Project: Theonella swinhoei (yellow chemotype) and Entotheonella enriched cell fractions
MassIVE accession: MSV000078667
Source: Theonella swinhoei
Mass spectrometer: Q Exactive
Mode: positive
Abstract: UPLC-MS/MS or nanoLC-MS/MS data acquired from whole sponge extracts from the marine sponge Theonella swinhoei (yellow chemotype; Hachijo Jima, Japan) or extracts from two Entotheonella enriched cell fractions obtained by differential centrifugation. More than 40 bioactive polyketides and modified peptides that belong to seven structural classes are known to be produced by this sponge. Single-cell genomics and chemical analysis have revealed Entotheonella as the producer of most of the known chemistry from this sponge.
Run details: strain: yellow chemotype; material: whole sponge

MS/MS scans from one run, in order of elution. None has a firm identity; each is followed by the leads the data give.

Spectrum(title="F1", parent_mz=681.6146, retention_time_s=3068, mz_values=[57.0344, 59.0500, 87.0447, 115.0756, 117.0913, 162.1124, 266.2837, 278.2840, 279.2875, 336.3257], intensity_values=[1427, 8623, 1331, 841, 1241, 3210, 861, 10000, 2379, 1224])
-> By mass alone: 117.0913 C6H13O2+, 115.0756 C6H11O2+, 87.0447 C4H7O2+, 59.0500 C3H7O+.

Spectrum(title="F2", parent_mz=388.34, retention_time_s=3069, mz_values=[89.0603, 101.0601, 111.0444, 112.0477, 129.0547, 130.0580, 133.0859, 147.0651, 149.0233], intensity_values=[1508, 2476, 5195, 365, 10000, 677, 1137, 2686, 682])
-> By mass alone: 111.0444 C6H7O2+, 101.0601 C5H9O2+, 89.0603 C4H9O2+. Often a marker: 89.0603 (polyethylene glycol unit); isomers are possible.

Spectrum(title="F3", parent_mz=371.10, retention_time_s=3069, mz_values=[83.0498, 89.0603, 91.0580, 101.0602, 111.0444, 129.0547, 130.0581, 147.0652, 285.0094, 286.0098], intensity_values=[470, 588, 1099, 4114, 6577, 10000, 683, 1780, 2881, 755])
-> By mass alone: 111.0444 C6H7O2+, 101.0602 C5H9O2+, 89.0603 C4H9O2+.

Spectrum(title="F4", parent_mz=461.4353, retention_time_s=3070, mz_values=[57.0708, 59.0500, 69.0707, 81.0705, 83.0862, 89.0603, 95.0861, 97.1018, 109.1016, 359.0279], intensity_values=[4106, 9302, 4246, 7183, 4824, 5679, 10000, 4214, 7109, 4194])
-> By mass alone: 109.1016 C8H13+, 97.1018 C7H13+, 95.0861 C7H11+, 89.0603 C4H9O2+, 83.0862 C6H11+, 81.0705 C6H9+, 69.0707 C5H9+, 59.0500 C3H7O+. Often a marker: 89.0603 (polyethylene glycol unit); isomers are possible.

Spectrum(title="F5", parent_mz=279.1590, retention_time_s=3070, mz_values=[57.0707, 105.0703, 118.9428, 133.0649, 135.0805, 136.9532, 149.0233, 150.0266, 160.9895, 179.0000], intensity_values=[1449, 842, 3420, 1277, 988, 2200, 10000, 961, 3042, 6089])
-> By mass alone: 105.0703 C8H9+, 57.0707 C4H9+.

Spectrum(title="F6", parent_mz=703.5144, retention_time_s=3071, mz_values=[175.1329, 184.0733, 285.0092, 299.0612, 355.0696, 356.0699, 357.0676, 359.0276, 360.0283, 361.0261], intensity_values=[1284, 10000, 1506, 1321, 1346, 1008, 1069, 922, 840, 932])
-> Likely siloxane background ion. A better scan would help confirm this. Confidence 0.93.

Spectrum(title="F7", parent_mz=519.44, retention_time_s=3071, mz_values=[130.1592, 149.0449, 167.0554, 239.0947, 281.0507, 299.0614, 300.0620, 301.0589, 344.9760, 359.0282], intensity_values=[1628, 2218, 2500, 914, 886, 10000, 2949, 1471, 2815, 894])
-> Likely siloxane background ion. Confidence 0.95.

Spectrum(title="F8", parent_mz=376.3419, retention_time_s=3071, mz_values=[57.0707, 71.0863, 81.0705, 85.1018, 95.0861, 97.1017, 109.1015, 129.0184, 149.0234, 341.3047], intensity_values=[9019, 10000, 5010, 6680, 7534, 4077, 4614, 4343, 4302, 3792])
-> By mass alone: 109.1015 C8H13+, 97.1017 C7H13+, 95.0861 C7H11+, 85.1018 C6H13+, 81.0705 C6H9+, 71.0863 C5H11+.

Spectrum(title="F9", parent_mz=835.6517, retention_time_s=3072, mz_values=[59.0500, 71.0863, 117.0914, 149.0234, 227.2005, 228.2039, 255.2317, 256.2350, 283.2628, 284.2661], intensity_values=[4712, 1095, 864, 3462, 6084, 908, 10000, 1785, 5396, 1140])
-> By mass alone: 117.0914 C6H13O2+, 71.0863 C5H11+, 59.0500 C3H7O+.

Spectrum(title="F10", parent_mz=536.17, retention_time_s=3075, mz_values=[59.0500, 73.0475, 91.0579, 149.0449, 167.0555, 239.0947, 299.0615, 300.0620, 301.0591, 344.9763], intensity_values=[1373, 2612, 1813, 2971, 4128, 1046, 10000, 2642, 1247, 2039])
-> Likely siloxane background ion. Confidence 0.95.

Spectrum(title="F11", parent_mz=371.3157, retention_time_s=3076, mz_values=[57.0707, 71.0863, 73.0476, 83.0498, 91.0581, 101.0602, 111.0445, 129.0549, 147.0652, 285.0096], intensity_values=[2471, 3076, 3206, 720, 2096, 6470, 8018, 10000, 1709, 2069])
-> By mass alone: 129.0549 C6H9O3+, 111.0445 C6H7O2+, 101.0602 C5H9O2+, 83.0498 C5H7O+, 71.0863 C5H11+. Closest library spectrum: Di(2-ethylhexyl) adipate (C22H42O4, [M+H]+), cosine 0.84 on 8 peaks; too weak to name it.

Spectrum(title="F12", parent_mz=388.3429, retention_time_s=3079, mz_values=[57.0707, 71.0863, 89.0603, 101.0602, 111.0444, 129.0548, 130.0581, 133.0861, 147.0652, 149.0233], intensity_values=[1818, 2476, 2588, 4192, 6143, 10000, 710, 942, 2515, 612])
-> By mass alone: 129.0548 C6H9O3+, 111.0444 C6H7O2+, 101.0602 C5H9O2+, 89.0603 C4H9O2+, 71.0863 C5H11+. Often a marker: 89.0603 (polyethylene glycol unit); isomers are possible.

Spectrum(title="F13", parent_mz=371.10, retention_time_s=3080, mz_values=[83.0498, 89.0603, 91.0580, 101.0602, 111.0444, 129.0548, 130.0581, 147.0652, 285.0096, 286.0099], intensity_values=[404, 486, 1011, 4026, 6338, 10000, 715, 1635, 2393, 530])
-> By mass alone: 129.0548 C6H9O3+, 111.0444 C6H7O2+, 101.0602 C5H9O2+.

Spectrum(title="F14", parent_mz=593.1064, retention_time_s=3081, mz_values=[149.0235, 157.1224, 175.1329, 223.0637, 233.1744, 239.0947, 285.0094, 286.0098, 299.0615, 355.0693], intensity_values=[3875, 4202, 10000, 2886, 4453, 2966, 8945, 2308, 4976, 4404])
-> Likely siloxane background ion. Confidence 0.95.

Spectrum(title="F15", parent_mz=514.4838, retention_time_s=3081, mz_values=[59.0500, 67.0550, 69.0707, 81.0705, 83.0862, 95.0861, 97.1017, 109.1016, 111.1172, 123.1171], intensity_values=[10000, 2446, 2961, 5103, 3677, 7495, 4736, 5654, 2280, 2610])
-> By mass alone: 123.1171 C9H15+, 111.1172 C8H15+, 109.1016 C8H13+, 97.1017 C7H13+, 95.0861 C7H11+, 83.0862 C6H11+, 81.0705 C6H9+, 69.0707 C5H9+, 67.0550 C5H7+, 59.0500 C3H7O+.
